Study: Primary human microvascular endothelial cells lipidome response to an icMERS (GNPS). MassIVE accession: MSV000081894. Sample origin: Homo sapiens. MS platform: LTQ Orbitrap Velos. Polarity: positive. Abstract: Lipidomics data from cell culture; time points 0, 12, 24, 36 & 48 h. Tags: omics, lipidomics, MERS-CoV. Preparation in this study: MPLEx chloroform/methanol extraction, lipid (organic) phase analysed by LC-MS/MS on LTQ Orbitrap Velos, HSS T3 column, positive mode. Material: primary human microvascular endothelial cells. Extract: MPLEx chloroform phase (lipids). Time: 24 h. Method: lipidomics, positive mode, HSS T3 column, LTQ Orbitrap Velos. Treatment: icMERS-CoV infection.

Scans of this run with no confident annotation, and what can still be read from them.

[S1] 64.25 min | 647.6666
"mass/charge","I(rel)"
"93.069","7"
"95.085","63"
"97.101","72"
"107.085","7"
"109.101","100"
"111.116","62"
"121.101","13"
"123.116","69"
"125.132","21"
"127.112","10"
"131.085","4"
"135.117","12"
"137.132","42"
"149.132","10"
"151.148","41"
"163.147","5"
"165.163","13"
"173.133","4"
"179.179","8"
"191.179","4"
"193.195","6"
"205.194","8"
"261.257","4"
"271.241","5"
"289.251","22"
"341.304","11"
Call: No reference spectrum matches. Candidate ion formulas, none certain: C44H87O2+ 0.87. Top candidate: [M+H]+ of C44H86O2. If C44H87O2+: fragment formulas: 261.257 C19H33+, 205.194 C15H25+, 193.195 C14H25+, 191.179 C14H23+, 179.179 C13H23+, 165.163 C12H21+, 163.147 C12H19+, 151.148 C11H19+, 149.132 C11H17+, 137.132 C10H17+, 135.117 C10H15+, 127.112 C8H15O+, 125.132 C9H17+, 123.116 C9H15+, 121.101 C9H13+, 111.116 C8H15+, 109.101 C8H13+, 107.085 C8H11+, 97.101 C7H13+, 95.085 C7H11+, 93.069 C7H9+.

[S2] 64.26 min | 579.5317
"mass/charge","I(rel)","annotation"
"95.085","35","C7H11+"
"96.088","2",""
"97.101","15","C7H13+"
"109.101","27","C8H13+"
"110.104","2",""
"111.116","8","C8H15+"
"123.117","17","C9H15+"
"124.120","1",""
"125.132","3","C9H17+"
"137.132","9","C10H17+"
"151.148","3","C11H19+"
"165.163","2","C12H21+"
"221.226","2","C16H29+"
"239.236","14","C16H31O+"
"240.240","2",""
"249.257","3","C18H33+"
"267.268","9","C18H35O+"
"579.533","100","C37H71O4+ (precursor)"
Call: Ion formula probably C37H71O4+.

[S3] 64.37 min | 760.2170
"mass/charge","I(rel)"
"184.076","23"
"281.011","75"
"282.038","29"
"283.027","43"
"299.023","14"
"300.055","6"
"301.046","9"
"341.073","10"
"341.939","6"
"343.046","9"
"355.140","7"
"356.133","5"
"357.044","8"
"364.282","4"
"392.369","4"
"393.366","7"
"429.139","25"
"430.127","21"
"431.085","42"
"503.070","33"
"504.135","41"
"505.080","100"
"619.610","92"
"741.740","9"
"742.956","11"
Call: Reads as siloxane background ion. A better scan would help confirm this. Confidence 0.93.

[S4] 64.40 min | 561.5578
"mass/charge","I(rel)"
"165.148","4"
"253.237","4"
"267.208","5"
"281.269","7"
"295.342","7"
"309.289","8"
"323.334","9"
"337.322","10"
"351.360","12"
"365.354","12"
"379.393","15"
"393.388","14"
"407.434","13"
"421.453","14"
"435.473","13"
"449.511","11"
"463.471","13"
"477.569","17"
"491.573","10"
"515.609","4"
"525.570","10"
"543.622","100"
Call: Ion formula probably C38H73O2+. A better scan would help confirm this. Much of the strong signal is not assigned to this ion.

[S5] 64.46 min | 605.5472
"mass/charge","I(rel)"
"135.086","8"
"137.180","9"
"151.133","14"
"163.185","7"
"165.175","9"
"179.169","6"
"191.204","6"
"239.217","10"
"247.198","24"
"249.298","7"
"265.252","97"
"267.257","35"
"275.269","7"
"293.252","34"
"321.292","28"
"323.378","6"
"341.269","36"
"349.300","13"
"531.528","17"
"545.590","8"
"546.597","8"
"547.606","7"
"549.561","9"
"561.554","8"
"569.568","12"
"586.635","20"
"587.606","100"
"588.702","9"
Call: Ion formula probably C39H73O4+.

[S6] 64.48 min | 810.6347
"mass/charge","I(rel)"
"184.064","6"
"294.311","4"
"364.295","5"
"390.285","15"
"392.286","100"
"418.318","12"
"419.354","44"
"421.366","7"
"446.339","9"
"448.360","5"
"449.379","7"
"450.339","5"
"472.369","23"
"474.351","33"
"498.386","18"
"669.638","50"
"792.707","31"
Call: Ion formula probably C47H89NO7P+.

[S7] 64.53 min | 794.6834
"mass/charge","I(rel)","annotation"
"264.236","50",""
"602.614","4",""
"614.597","100","C42H78O2+•"
"616.619","15",""
"632.616","28",""
Call: Ion C48H92NO7+, likely [M+H-H2O]+ of C48H93NO8; structure open. Class: Sphingolipids. A better scan would help confirm this. Confidence 0.92.

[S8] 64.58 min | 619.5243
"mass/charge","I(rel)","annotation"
"95.085","62","C7H11+"
"97.101","54","C7H13+"
"99.080","7","C6H11O+"
"107.086","11","C8H11+"
"109.101","74","C8H13+"
"111.116","41","C8H15+"
"113.096","6","C7H13O+"
"121.101","16","C9H13+"
"123.116","74","C9H15+"
"125.132","19","C9H17+"
"127.111","8","C8H15O+"
"135.116","11","C10H15+"
"137.132","31","C10H17+"
"139.075","6","C8H11O2+"
"139.112","5",""
"149.132","12","C11H17+"
"151.148","27","C11H19+"
"163.147","7","C12H19+"
"165.163","13","C12H21+"
"179.179","6","C13H23+"
"266.284","12",""
"268.263","6",""
"284.293","15",""
"310.309","100",""
"507.429","11",""
"563.493","92",""
"600.609","15",""
"601.606","16",""
Call: Ion formula probably C37H72NaO5+. The call may need more than this one scan. Confidence 0.64.

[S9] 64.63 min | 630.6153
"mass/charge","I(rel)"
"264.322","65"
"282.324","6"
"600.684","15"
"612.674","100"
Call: Composition C42H80NO2+; not identified further. A better scan would help confirm this. Much of the strong signal is not assigned to this ion.

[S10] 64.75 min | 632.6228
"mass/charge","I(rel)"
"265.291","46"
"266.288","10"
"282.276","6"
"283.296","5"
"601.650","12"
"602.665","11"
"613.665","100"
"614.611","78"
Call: Ion formula probably C42H80NO2+. The selected precursor is its M+2 isotope peak.

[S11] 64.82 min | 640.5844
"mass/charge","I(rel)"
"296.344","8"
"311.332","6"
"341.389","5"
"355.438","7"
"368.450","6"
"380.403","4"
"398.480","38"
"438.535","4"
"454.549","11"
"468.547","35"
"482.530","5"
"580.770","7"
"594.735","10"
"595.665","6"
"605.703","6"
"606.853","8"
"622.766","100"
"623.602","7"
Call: Ion formula probably C39H78NO5+.

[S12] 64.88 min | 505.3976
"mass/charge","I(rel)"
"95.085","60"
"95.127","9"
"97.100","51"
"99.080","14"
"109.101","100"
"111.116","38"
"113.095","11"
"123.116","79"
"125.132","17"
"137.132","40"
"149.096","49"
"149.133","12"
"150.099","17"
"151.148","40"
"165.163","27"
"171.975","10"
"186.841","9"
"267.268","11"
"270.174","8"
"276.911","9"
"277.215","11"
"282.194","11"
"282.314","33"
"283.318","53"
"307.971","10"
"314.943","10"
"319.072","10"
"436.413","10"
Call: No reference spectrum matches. Candidate ion formulas, none certain: C30H53N2O4+ 0.69. Top candidate: [M+H]+ of C30H52N2O4. If C30H53N2O4+: main product ions: 282.314 C19H40N+, 277.215 C18H29O2+, 165.163 C12H21+, 151.148 C11H19+, 149.133 C11H17+, 149.096 C10H13O+, 137.132 C10H17+, 125.132 C9H17+, 123.116 C9H15+, 113.095 C7H13O+, 111.116 C8H15+, 109.101 C8H13+, 99.080 C6H11O+, 97.100 C7H13+, 95.085 C7H11+.

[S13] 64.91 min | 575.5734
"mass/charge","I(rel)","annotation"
"95.085","76","C7H11+"
"97.101","35","C7H13+"
"107.085","16","C8H11+"
"109.064","19","C7H9O+"
"109.101","100","C8H13+"
"111.080","12","C7H11O+"
"111.116","23","C8H15+"
"113.059","84","C6H9O2+"
"121.101","29","C9H13+"
"123.080","29","C8H11O+"
"123.116","84","C9H15+"
"125.096","10","C8H13O+"
"127.075","18","C7H11O2+"
"135.116","20","C10H15+"
"137.096","38","C9H13O+"
"137.132","60","C10H17+"
"141.091","14","C8H13O2+"
"149.132","14","C11H17+"
"151.111","20","C10H15O+"
"151.148","47","C11H19+"
"155.106","21","C9H15O2+"
"163.148","11","C12H19+"
"165.127","17","C11H17O+"
"165.163","24","C12H21+"
"179.143","16","C12H19O+"
"179.179","11","C13H23+"
"252.268","21",""
"575.578","17","C39H75O2+ (precursor)"
Call: Ion formula probably C39H75O2+. Confidence 0.56.

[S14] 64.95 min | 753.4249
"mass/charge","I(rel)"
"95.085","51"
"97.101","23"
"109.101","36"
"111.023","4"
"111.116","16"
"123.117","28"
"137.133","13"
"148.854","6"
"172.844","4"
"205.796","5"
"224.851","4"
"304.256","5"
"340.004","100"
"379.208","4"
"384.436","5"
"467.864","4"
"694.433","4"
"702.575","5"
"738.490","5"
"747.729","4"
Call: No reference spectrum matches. No confident formula. Fragments with one fitting formula: 137.133 C10H17+, 123.117 C9H15+, 111.116 C8H15+, 109.101 C8H13+, 97.101 C7H13+, 95.085 C7H11+.

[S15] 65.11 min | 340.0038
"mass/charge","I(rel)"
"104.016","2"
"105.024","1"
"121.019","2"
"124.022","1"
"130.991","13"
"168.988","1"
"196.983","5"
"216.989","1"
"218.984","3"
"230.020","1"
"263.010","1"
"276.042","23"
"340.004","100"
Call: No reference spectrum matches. Candidate ion formulas, none certain: C12H10N3O5S2+ 0.73. Top candidate: [M+H]+ of C12H9N3O5S2. If C12H10N3O5S2+: assigned ions: 276.042 C12H10N3O3S+, 263.010 C11H7N2O4S+, 196.983 C7H5N2OS2+, 130.991 C3H3N2O2S+.
